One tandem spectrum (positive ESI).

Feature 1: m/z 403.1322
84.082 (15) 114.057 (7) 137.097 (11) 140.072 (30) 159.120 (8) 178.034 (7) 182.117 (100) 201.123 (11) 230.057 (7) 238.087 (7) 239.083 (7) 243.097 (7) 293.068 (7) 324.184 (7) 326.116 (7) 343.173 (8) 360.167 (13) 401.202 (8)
Low-mass fragments fit 140.072 C7H10NO2+, 137.097 C9H13O+. RT 2.7 min.

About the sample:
Species: Mus musculus
Acquired on: impact
Run details: extract: methanol-water (1:1); method: C18 RP-UHPLC, Bruker Maxis Impact, positive ESI; material: caecum tissue; health: healthy
Title: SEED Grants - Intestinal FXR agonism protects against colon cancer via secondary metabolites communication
